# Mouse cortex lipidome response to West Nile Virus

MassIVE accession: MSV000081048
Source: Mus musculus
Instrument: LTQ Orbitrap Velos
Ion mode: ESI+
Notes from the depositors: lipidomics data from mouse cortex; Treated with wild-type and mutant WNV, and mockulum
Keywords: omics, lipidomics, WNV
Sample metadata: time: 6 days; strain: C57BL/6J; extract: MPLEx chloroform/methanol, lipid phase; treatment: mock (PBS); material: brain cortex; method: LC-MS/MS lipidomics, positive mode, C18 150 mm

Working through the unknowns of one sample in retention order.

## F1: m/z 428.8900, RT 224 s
- >50%: 98.9839 208.9522 [C3H8Cl2O4P+]
- 10-50%: 359.0271
- <10%: 149.0442 318.9208 341.0164
Which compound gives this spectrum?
[M+H]+ of C9H15Cl6O4P; probably Tris(1,3-dichloro-2-propyl) phosphate, O=P(OC(CCl)CCl)(OC(CCl)CCl)OC(CCl)CCl or a near isomer. Confidence 0.77.
Chance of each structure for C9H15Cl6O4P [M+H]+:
- Tris(1,3-dichloro-2-propyl) phosphate, O=P(OC(CCl)CCl)(OC(CCl)CCl)OC(CCl)CCl: 40%
- other: 60%

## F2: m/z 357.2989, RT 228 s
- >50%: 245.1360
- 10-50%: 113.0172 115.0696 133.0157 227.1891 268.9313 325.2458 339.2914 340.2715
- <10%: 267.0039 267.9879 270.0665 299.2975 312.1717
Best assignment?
Best ion formula, uncertain: C21H41O4+. This scan alone may not settle the call. Some main peaks are unassigned, so the spectrum may be mixed.

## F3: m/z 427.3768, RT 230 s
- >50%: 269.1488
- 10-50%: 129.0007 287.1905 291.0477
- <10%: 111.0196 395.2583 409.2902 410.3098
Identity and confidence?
Best ion formula, uncertain: C26H51O4+. This scan alone may not settle the call. Some main peaks are unassigned, so the spectrum may be mixed.

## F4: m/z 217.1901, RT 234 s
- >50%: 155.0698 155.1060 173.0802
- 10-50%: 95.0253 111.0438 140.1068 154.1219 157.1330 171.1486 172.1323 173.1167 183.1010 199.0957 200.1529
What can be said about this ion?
Neutral losses: C2H7N to 172.1323, C2H6O to 171.1486. Low-mass fragments fit 157.1330 C8H17N2O+. No confident formula. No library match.

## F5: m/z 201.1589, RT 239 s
- >50%: 184.1326 [C10H18NO2+ (loss of NH3)]
- 10-50%: 166.1221 [C10H16NO+ (loss of H2O + NH3)] 201.1589 [C10H21N2O2+ precursor]
- <10%: 121.1008 [C9H13+ (loss of CH8N2O2)] 139.1112 [C9H15O+ (loss of CH6N2O)] 156.1378 [C9H18NO+ (loss of CH3NO)]
What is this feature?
[M+H]+ of C10H20N2O2; a weak lead is decanediamide, NC(=O)CCCCCCCCC(N)=O or something close to it. Confidence 0.50.
Chance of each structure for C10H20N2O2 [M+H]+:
- decanediamide, NC(=O)CCCCCCCCC(N)=O: 37%
- 2-methylnonanediamide, CC(CCCCCCC(N)=O)C(N)=O: 3%
- other: 60%

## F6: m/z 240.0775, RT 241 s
- >50%: 195.0565 [C11H12ClO+ (loss of CH3NO)] 222.0674 [C12H13ClNO+ (loss of H2O)] 240.0779 [C12H15ClNO2+ precursor]
- 10-50%: 125.0149 [C7H6Cl+ chlorobenzyl] 177.0460 [C11H10Cl+ (loss of CH5NO2)] 179.0252 [C10H8ClO+ (loss of C2H7NO)] 205.0408 [C12H10ClO+ (loss of H2O + NH3)] 223.0514 [C12H12ClO2+ (loss of NH3)]
- <10%: 138.9940 [C7H4ClO+] 151.0304 [C9H8Cl+ (loss of C3H7NO2)] 163.0305 [C10H8Cl+ (loss of C2H7NO2)] 179.0616 [C11H12Cl+ (loss of CH3NO2)] 194.0725 [C11H13ClN+ (loss of CH2O2)] 204.0567 [C12H11ClN+ (loss of 2 H2O)]
Identity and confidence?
Likely Hydroxynorketamine, NC1(c2ccccc2Cl)CCCC(O)C1=O (C12H14ClNO2, [M+H]+). Likely class: Benzene and substituted derivatives. Confidence 0.72.
Chance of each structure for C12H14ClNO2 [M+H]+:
- Hydroxynorketamine, NC1(c2ccccc2Cl)CCCC(O)C1=O: 72%
- 2-amino-2-(2-chlorophenyl)-5-hydroxycyclohexan-1-one, NC1(c2ccccc2Cl)CCC(O)CC1=O: 5%
- other: 23%

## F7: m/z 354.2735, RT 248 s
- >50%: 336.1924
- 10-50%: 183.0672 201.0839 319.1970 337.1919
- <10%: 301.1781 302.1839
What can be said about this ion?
Ion formula C19H36N3O3+; adduct and structure open. This scan alone may not settle the call. Some main peaks are unassigned, so the spectrum may be mixed.

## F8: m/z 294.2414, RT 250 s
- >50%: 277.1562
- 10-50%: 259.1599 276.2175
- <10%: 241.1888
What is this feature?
Ion formula C18H32NO2+; adduct and structure open. This scan alone may not settle the call. Some main peaks are unassigned, so the spectrum may be mixed.

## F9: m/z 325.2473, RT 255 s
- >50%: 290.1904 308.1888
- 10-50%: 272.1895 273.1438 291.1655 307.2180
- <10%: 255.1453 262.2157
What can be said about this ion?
Best ion formula, uncertain: C18H33N2O3+. This ion alone may not settle the call. Some main peaks are unassigned, so the spectrum may be mixed.

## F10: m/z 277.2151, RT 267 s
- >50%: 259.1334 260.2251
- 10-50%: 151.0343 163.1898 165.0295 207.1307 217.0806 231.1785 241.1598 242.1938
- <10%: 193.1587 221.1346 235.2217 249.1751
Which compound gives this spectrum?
Ion formula C18H29O2+; adduct and structure open. This scan alone may not settle the call. Some main peaks are unassigned, so the spectrum may be mixed.

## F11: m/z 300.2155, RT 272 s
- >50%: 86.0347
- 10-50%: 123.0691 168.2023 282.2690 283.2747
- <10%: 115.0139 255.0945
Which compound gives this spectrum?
Best ion formula, uncertain: C16H30NO4+. This scan alone may not settle the call. Some main peaks are unassigned, so the spectrum may be mixed.

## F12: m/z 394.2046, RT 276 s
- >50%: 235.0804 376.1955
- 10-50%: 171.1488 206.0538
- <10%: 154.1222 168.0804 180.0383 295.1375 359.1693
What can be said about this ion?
Neutral losses: H2O to 376.1955. Low-mass fragments fit 171.1488 C9H19N2O+, 154.1222 C9H16NO+. Ranked ion formulas (unconfirmed): C16H29N5NaO5+, score 0.39. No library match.

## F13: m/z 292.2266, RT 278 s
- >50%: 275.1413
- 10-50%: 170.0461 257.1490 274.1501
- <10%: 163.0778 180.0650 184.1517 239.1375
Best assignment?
Best ion formula, uncertain: C18H30NO2+. This scan alone may not settle the call. Some main peaks are unassigned, so the spectrum may be mixed.

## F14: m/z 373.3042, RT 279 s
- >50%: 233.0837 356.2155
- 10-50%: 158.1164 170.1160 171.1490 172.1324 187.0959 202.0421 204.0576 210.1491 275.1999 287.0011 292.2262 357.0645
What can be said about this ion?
Low-mass fragments fit 171.1490 C9H19N2O+. No confident formula. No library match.

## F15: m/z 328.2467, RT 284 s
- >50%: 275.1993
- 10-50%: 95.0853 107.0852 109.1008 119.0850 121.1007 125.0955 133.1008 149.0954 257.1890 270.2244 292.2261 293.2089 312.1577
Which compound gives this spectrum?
Neutral losses: 2 H2O to 292.2261. Ranked ion formulas (unconfirmed): C18H34NO4+, score 0.74. Under C18H34NO4+: fragment formulas: 292.2261 C18H30NO2+, 275.1993 C18H27O2+, 257.1890 C18H25O+, 149.0954 C10H13O+, 133.1008 C10H13+, 125.0955 C8H13O+, 121.1007 C9H13+, 119.0850 C9H11+, 109.1008 C8H13+, 107.0852 C8H11+, 95.0853 C7H11+. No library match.

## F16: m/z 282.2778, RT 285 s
- >50%: 282.2780 [C18H36NO+ precursor]
- 10-50%: 247.2415 [C18H31+ (loss of H2O + NH3)] 265.2517 [C18H33O+ (loss of NH3)]
- <10%: 95.0854 [C7H11+] 97.1010 [C7H13+] 109.1010 [C8H13+] 111.1167 [C8H15+] 114.0911 [C6H12NO+] 121.1009 [C9H13+] 128.1066 [C7H14NO+] 135.1165 [C10H15+] 142.1223 [C8H16NO+] 149.1321 [C11H17+] 163.1476
Annotation?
Tentatively the lipid FA 18:1 amide (C18H35NO, [M+H]+). Confidence 0.55.

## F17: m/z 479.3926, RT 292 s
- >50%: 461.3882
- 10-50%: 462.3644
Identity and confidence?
Best ion formula, uncertain: C27H51N4O3+. This scan alone may not settle the call.

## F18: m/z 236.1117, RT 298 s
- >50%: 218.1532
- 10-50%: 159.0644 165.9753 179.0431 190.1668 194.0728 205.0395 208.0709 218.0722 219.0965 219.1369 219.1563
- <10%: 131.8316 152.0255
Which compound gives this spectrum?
Best ion formula, uncertain: C9H18NO6+. This scan alone may not settle the call.

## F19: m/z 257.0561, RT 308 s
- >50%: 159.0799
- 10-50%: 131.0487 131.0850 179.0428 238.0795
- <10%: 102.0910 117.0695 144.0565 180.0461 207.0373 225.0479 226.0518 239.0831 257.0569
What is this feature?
Neutral losses: H3PO4 to 159.0799. Low-mass fragments fit 131.0850 C10H11+, 117.0695 C9H9+. Ranked ion formulas (unconfirmed): C11H14O5P+, score 0.41. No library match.

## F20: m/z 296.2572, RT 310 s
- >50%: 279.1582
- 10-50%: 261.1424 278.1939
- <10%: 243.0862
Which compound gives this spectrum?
Ion formula C18H34NO2+; adduct and structure open. This scan alone may not settle the call. Some main peaks are unassigned, so the spectrum may be mixed.

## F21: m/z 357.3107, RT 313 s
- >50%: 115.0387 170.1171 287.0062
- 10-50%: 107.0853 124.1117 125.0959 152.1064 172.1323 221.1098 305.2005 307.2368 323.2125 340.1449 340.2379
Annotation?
Low-mass fragments fit 170.1171 C9H16NO2+, 125.0959 C8H13O+, 124.1117 C8H14N+, 115.0387 C5H7O3+, 107.0853 C8H11+. No confident formula. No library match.

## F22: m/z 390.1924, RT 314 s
- >50%: 247.0988 [C14H16ClN2+] 372.1825 [C21H27ClN3O+ (loss of H2O)] 390.1921 [C21H29ClN3O2+ precursor]
- 10-50%: 233.0833 [C13H14ClN2+] 307.1200 [C16H20ClN2O2+ (loss of C5H9N)] 355.1556 [C21H24ClN2O+ (loss of H2O + NH3)] 373.1669 [C21H26ClN2O2+ (loss of NH3)]
- <10%: 126.0908 [C7H12NO+] 143.1176 [C7H15N2O+] 144.1014 [C7H14NO2+] 206.0726 [C12H13ClN+] 218.0724 [C13H13ClN+] 220.0517 [C12H11ClNO+] 248.0828 [C14H15ClNO+]
What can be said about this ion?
Ion C21H29ClN3O2+, likely [M+H]+ of C21H28ClN3O2; structure open. Confidence 0.71.

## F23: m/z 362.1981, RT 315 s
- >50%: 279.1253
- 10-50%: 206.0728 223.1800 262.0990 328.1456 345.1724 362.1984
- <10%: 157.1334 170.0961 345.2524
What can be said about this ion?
Neutral losses: NH3 to 345.1724. Ranked ion formulas (unconfirmed): C20H29ClN3O+, score 0.54. If right, neutral C20H28ClN3O, [M+H]+. Under C20H29ClN3O+: peaks explained: 345.1724 C20H26ClN2O+, 279.1253 C15H20ClN2O+, 262.0990 C15H17ClNO+, 223.1800 C13H23N2O+, 206.0728 C12H13ClN+, 170.0961 C12H12N+, 157.1334 C8H17N2O+. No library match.

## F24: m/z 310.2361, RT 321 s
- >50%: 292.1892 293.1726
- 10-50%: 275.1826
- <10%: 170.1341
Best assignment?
Ion formula C18H32NO3+; adduct and structure open. This scan alone may not settle the call. Some main peaks are unassigned, so the spectrum may be mixed.

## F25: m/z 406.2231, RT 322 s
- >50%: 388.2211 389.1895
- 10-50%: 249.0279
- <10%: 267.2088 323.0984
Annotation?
Ion formula C22H33ClN3O2+; adduct and structure open. This scan alone may not settle the call. Some main peaks are unassigned, so the spectrum may be mixed.

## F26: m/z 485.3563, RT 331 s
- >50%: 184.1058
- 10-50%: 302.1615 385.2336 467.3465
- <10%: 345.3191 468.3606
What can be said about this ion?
Ion formula C26H49N2O6+; adduct and structure open. This scan alone may not settle the call. Some main peaks are unassigned, so the spectrum may be mixed.

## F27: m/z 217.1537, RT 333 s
- >50%: 200.1275 [C10H18NO3+ (loss of NH3)]
- 10-50%: 217.1543 [C10H21N2O3+ precursor]
- <10%: 135.1165
What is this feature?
Best ion formula, uncertain: C10H21N2O3+. This scan alone may not settle the call. Confidence 0.73.

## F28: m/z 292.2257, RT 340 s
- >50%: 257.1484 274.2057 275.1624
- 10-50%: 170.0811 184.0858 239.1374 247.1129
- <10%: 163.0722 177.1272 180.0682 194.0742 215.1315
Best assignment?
Best ion formula, uncertain: C18H30NO2+. Some main peaks are unassigned, so the spectrum may be mixed.

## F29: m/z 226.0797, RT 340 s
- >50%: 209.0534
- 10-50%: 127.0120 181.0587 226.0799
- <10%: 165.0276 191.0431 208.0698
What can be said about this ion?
Best ion formula, uncertain: C12H15ClNO+. What was isolated is the M+2 isotope of that ion.
